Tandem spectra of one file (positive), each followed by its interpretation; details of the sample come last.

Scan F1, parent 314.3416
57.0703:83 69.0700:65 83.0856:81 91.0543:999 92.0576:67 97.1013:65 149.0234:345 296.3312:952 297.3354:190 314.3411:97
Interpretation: Likely formula C20H43NO ([M+H]+, ion C20H44NO+). RT 6.4 min.

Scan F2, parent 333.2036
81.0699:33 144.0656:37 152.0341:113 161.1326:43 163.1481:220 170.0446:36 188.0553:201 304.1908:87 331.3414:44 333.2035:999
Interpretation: Ion formula probably C18H30NaO4+. This ion alone may not settle the call. RT 5.9 min.

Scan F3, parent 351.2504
57.0702:217[C4H9+] 71.0856:320[C5H11+] 85.1012:245[C6H13+] 89.0597:999 95.0856:146[C7H11+] 133.0859:357 183.1377:160[C11H19O2+] 195.1226:200 349.2346:474 351.2502:938[precursor]
Interpretation: Ion formula probably C19H36NaO4+. Confidence 0.84. RT 6.3 min.

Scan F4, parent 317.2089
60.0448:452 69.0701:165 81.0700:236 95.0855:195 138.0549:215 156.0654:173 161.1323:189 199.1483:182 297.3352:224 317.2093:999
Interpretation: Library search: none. No formula scored well. By mass alone: 156.0654 C7H10NO3+, 95.0855 C7H11+, 81.0700 C6H9+, 69.0701 C5H9+, 60.0448 C2H6NO+. RT 6.5 min.

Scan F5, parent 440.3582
57.0702:196[C4H9+] 69.0700:121[C5H9+] 71.0856:287[C5H11+] 83.0856:95[C6H11+] 85.1012:237[C6H13+] 89.0597:999[C4H9O2+] 133.0860:427[C6H13O3+] 152.0344:100 170.0449:93 177.1122:100[C8H17O4+]
Interpretation: Tentatively CCCCCCCCCCOCCOCCOCCOCCOCCOCCO or a related isomer (C22H46O7, [M+NH4]+). Likely class: Organooxygen compounds. Confidence 0.51. RT 6.3 min.
Possible structures for C22H46O7 [M+NH4]+ (probability): CCCCCCCCCCOCCOCCOCCOCCOCCOCCO 0.43; CC(C)CCCCCCCOCCOCCOCCOCCOCCOCCO 0.04; not listed 0.53

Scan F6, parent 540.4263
81.0699:72[C6H9+] 102.0914:75[C5H12NO+] 123.1169:364[C9H15+] 283.2630:195[C18H35O2+] 284.2664:31 300.2894:32 340.3209:999[C21H42NO2+] 341.3242:203 366.3365:45[C23H44NO2+] 540.4254:75[precursor]
Interpretation: Likely formula C31H57NO6 ([M+H]+, ion C31H58NO6+). Likely class: Fatty Acyls. Confidence 0.81. RT 6.6 min.
Possible structures for C31H57NO6 [M+H]+ (probability): CCCCCCCCCCCCCCCC(=O)OCCN1C(C)(C)CC(OC(=O)CCC(=O)O)CC1(C)C (in silico) 0.23; not listed 0.77

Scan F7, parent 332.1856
81.0699:145[C6H9+] 147.1168:143[C11H15+] 152.0343:363[C7H6NO3+] 161.1324:217 163.1481:779[C12H19+] 170.0448:257[C7H8NO4+] 188.0553:999 189.1271:116[C13H17O+] 304.1904:347[C18H26NO3+] 332.1856:245[precursor]
Interpretation: Ion formula C19H26NO4+; adduct and structure open. Confidence 1.00. RT 6.5 min.

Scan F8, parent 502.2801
85.0648:387[C5H9O+] 87.0441:468[C4H7O2+] 89.0598:636 126.0551:351[C6H8NO2+] 133.0859:387 159.1168:999 173.1326:320 188.0553:448[C7H10NO5+] 199.1481:407[C15H19+] 217.1590:339[C15H21O+]
Interpretation: Likely formula C28H39NO7 ([M+H]+, ion C28H40NO7+). Confidence 0.83. RT 6.8 min.

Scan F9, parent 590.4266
57.0702:148[C4H9+] 71.0857:385[C5H11+] 85.1012:213[C6H13+] 89.0598:999 121.0648:173[C8H9O+] 133.0860:620 165.0910:176[C10H13O2+] 247.2056:231[C17H27O+] 273.0755:188 291.2318:263[C19H31O2+]
Interpretation: Tentatively CCCCCCCCCc1ccc(OCCOCCOCCOCCOCCOCCOCCOCCO)cc1 or a related isomer (C31H56O9, [M+NH4]+). Likely class: Phenol ethers. Confidence 0.53. RT 6.8 min.
Possible structures for C31H56O9 [M+NH4]+ (probability): CCCCCCCCCc1ccc(OCCOCCOCCOCCOCCOCCOCCOCCO)cc1 0.42; CCCCCCC(C)(C)c1ccc(OCCOCCOCCOCCOCCOCCOCCOCCO)cc1 0.07; CCC(C)CCC(CC)c1ccc(OCCOCCOCCOCCOCCOCCOCCOCCO)cc1 0.03; not listed 0.48

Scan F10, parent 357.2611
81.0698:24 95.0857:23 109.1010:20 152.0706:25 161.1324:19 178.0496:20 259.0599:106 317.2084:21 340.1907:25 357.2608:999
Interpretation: Ion formula probably C18H38NaO5+. This ion alone may not settle the call. RT 6.3 min.

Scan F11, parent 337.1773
57.0702:43[C4H9+] 69.0701:43[C5H9+] 81.0701:63[C6H9+] 83.0855:38[C6H11+] 95.0856:47[C7H11+] 109.1014:46[C8H13+] 227.0835:64 283.1460:188 296.2585:87 337.1768:999[precursor]
Interpretation: Likely formula C20H26O3 ([M+Na]+, ion C20H26NaO3+). Confidence 0.90. RT 6.6 min.

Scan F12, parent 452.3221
89.0597:885[C4H9O2+] 107.0703:173[C4H11O3+] 145.1223:734[C8H17O2+ (piece *CCOCCOCCCC)] 155.0703:770[C8H11O3+] 157.0860:186[C8H13O3+] 163.1329:999[C8H19O3+ (piece *OCCOCCOCCCC)] 173.0809:163[C8H13O4+] 217.1071:285[C10H17O5+] 255.1588:169 317.1958:249
Interpretation: [M+NH4]+ of C22H42O8, probably Bis[2-(2-butoxyethoxy)ethyl] hexandioate, CCCCOCCOCCOC(=O)CCCCC(=O)OCCOCCOCCCC. Confidence 0.71. RT 6.1 min.
Possible structures for C22H42O8 [M+NH4]+ (probability): Bis[2-(2-butoxyethoxy)ethyl] hexandioate, CCCCOCCOCCOC(=O)CCCCC(=O)OCCOCCOCCCC 0.71; bis[2-(2-butoxyethoxy)ethyl] 2-propylpropanedioate, CCCCOCCOCCOC(=O)C(CCC)C(=O)OCCOCCOCCCC 0.03; not listed 0.26

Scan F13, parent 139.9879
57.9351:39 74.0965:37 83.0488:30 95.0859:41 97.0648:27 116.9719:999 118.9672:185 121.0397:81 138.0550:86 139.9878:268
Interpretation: Reads as inorganic or metal-containing ion. Confidence 0.80. RT 6.0 min.

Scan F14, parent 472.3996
60.0447:999[C2H6NO+] 198.1491:76[C11H20NO2+] 216.1594:872[C11H22NO3+] 217.1627:90 282.2790:422[C18H36NO+] 283.2824:65 300.2896:468[C18H38NO2+] 301.2930:91 454.3890:84[C27H52NO4+] 472.3996:290[precursor]
Interpretation: A weak lead: Cer 27:1;O4, C27H53NO5, [M+H]+. Confidence 0.68. RT 6.0 min.

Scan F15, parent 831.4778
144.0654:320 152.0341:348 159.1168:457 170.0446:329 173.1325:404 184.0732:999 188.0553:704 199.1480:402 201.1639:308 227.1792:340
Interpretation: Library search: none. No formula scored well. By mass alone: 144.0654 C6H10NO3+. RT 6.0 min.

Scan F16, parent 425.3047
69.0701:999[C5H9+] 81.0700:365[C6H9+] 83.0856:487[C6H11+] 95.0856:325[C7H11+] 97.0649:331[C6H9O+] 152.0343:555 161.1326:429 170.0449:412 173.1326:310 407.2937:331[C28H39O2+]
Interpretation: Ion formula probably C28H41O3+. Confidence 0.84. RT 6.6 min.

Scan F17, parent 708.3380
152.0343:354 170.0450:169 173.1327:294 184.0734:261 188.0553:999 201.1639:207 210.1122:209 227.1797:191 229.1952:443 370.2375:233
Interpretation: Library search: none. Formula candidates: C39H50NO11+ 0.50. By mass alone: 170.0450 C7H8NO4+. RT 6.4 min.

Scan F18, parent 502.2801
85.0649:279[C5H9O+] 87.0442:458[C4H7O2+] 126.0550:364[C6H8NO2+] 159.1169:999 173.1326:386 188.0554:588[C7H10NO5+] 199.1482:468[C15H19+] 212.0553:278[C9H10NO5+] 217.1588:357[C15H21O+] 227.1793:347[C17H23+]
Interpretation: Likely formula C28H39NO7 ([M+H]+, ion C28H40NO7+). Confidence 0.85. RT 6.4 min.

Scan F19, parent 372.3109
74.0601:142[C3H8NO+] 81.0699:159[C6H9+] 116.0707:384[C5H10NO2+] 142.1591:999[C9H20N+] 143.1627:150 161.1324:163 173.1325:137 210.1124:157 283.2625:217[C18H35O2+] 370.3679:561
Interpretation: Ion formula probably C21H42NO4+. Confidence 0.87. RT 6.4 min.
Possible structures for C21H38O4 [M+NH4]+ (probability): Rioprostil, CCCCC(C)(O)CC=CC1C(O)CC(=O)C1CCCCCCCO 0.07; not listed 0.93

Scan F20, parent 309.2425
67.0545:518[C5H7+] 71.0857:712[C5H11+] 81.0700:673[C6H9+] 93.0700:515[C7H9+] 95.0856:524[C7H11+] 99.0806:760[C6H11O+] 107.0856:562[C8H11+] 109.1013:540[C8H13+] 121.1012:456[C9H13+] 277.2163:999[C18H29O2+]
Interpretation: A weak lead: FA 18:3;O methyl ester, C19H32O3, [M+H]+. Confidence 0.62. RT 6.4 min.

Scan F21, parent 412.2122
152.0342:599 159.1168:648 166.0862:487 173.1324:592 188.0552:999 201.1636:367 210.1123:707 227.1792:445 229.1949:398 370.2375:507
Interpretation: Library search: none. Formula candidates: C24H30NO5+ 0.59. Under C24H30NO5+: fragments: 229.1949 C17H25+, 227.1792 C17H23+, 210.1123 C11H16NO3+, 201.1636 C15H21+, 188.0552 C7H10NO5+, 166.0862 C9H12NO2+, 152.0342 C7H6NO3+. RT 6.2 min.

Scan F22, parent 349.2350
81.0699:16[C6H9+] 105.0697:19[C8H9+] 161.1323:52 188.0554:19 209.1148:47[C10H18NaO3+] 223.1306:15[C11H20NaO3+] 252.1865:17 308.2586:24 347.2198:19 349.2348:999[precursor]
Interpretation: Ion formula probably C19H34NaO4+. Confidence 0.59. RT 6.3 min.

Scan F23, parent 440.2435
138.0549:456[C7H8NO2+] 152.0342:789[C7H6NO3+] 161.1324:670 170.0448:999[C7H8NO4+] 192.1020:395[C11H14NO2+] 206.0811:589[C11H12NO3+] 208.0969:443[C11H14NO3+] 231.1132:400 396.2167:680[C24H30NO4+] 438.2244:702
Interpretation: Ion formula probably C26H34NO5+. This ion alone may not settle the call. Confidence 0.79. RT 6.1 min.

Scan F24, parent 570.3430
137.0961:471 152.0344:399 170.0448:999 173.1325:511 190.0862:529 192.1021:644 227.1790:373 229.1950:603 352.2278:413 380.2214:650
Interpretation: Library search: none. Formula candidates: C33H48NO7+ 0.73. Under C33H48NO7+: main product ions: 380.2214 C24H30NO3+, 352.2278 C23H30NO2+, 229.1950 C17H25+, 227.1790 C17H23+, 192.1021 C11H14NO2+, 190.0862 C11H12NO2+, 170.0448 C7H8NO4+, 152.0344 C7H6NO3+, 137.0961 C9H13O+. RT 6.5 min.

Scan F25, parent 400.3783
60.0447:999[C2H6NO+] 95.0855:34 144.1383:482[C8H18NO+] 152.0342:40 270.2784:51[C17H36NO+] 282.2789:393[C18H36NO+] 283.2829:76 300.2896:367[C18H38NO2+] 301.2933:75 400.3787:131[precursor]
Interpretation: Likely formula C24H49NO3 ([M+H]+, ion C24H50NO3+). Confidence 0.79. RT 6.8 min.

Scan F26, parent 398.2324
84.0444:418[C4H6NO+] 152.0342:668[C7H6NO3+] 166.0863:476[C9H12NO2+] 173.1326:405 188.0552:999 201.1637:286[C15H21+] 210.1124:734[C11H16NO3+] 227.1796:375[C17H23+] 229.1951:325[C17H25+] 370.2378:860[C23H32NO3+]
Interpretation: Likely formula C24H31NO4 ([M+H]+, ion C24H32NO4+). Confidence 0.94. RT 6.3 min.
Possible structures for C24H31NO4 [M+H]+ (probability): Altercrasin E, CC=CC1C=C2C=CC3CC(C)CCC3C2(C)C(=O)C12C(=O)NC(C(C)O)C2=O 0.10; CC=CC=CC1C=CC2CC(C)C=CC2C1(C)C(O)=C1C(=O)NC(C(C)O)C1=O (in silico) 0.10; not listed 0.80

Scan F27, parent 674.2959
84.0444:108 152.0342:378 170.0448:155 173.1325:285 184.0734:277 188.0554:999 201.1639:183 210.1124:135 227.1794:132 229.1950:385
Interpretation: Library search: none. Formula candidates: C38H44NO10+ 0.52. Top candidate: [M+H]+ of C38H43NO10. Under C38H44NO10+: fragment formulas: 229.1950 C17H25+, 227.1794 C17H23+, 210.1124 C11H16NO3+, 201.1639 C15H21+, 188.0554 C7H10NO5+, 170.0448 C7H8NO4+, 152.0342 C7H6NO3+, 84.0444 C4H6NO+. RT 6.0 min.

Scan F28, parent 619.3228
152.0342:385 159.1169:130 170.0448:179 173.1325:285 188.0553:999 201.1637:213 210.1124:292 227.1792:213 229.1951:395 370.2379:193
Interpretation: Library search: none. Formula candidates: C32H47N2O10+ 0.18. By mass alone: 170.0448 C7H8NO4+. RT 5.9 min.

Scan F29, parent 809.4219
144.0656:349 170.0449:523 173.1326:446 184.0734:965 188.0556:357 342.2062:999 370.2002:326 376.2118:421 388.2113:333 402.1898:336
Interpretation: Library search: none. No formula scored well. By mass alone: 170.0449 C7H8NO4+, 144.0656 C6H10NO3+. RT 6.9 min.

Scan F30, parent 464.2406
60.0373:21 161.1324:21 188.0553:21[C7H10NO5+] 236.0524:46[C9H11NNaO5+] 269.1885:29[C17H26NaO+] 337.1769:28[C20H26NaO3+] 355.1871:31[C20H28NaO4+] 420.2137:157[C24H31NNaO4+] 421.2168:41 464.2406:999[precursor]
Interpretation: Ion formula probably C26H35NNaO5+. Confidence 0.60. RT 6.0 min.

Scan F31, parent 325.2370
71.0856:125[C5H11+] 83.0856:52[C6H11+] 97.1013:75[C7H13+] 99.0805:141[C6H11O+] 125.0961:121[C8H13O+] 154.0499:120 210.1126:166 293.2109:999[C18H29O3+] 294.2143:198 307.2263:100[C19H31O3+]
Interpretation: A weak lead: FA 18:3;O2 methyl ester, C19H32O4, [M+H]+. Confidence 0.66. RT 6.8 min.

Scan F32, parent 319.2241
57.0702:123[C4H9+] 60.0447:428 69.0700:161[C5H9+] 81.0698:156[C6H9+] 95.0856:138[C7H11+] 109.1012:102[C8H13+] 159.1167:148 161.1324:152 189.1272:119 319.2250:999[precursor]
Interpretation: Ion formula C18H32NaO3+; adduct and structure open. This ion alone may not settle the call. Confidence 0.98. RT 6.8 min.

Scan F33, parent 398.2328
84.0444:338[C4H6NO+] 152.0343:882[C7H6NO3+] 170.0449:430[C7H8NO4+] 173.1327:465 188.0554:999 201.1637:897[C15H21+] 210.1123:467[C11H16NO3+] 227.1793:349[C17H23+] 229.1950:481[C17H25+] 370.2380:418[C23H32NO3+]
Interpretation: Likely formula C24H31NO4 ([M+H]+, ion C24H32NO4+). Confidence 0.87. RT 6.9 min.
Possible structures for C24H31NO4 [M+H]+ (probability): Altercrasin E, CC=CC1C=C2C=CC3CC(C)CCC3C2(C)C(=O)C12C(=O)NC(C(C)O)C2=O 0.15; CC=CC=CC1C=CC2CC(C)C=CC2C1(C)C(O)=C1C(=O)NC(C(C)O)C1=O (in silico) 0.10; not listed 0.75

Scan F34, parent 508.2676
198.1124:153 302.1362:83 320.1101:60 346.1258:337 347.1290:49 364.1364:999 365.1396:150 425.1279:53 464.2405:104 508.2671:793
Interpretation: Ion formula probably C28H39NNaO6+. This ion alone may not settle the call. RT 6.2 min.

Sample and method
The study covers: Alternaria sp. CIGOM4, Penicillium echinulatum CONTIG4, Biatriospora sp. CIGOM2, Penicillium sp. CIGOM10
Acquired on: Q Exactive Plus
Study design: Fungal strains from deep-sea sediments of the Gulf of Mexico were grown on rice medium under different temperature and light conditions (OSMAC) to explore chemical diversity and antimicrobial potential. Extracts were profiled by LC-MS/MS and molecular networking.
Extract: methanol-chloroform 1:1, defatted with hexane
Material: fungal solid rice culture extract
Project: SELECTED DEEP SEA SEDIMENT FUNGI CIGOM 20211012
Tags: marine fungi, deep-sea sediments, metabolomics
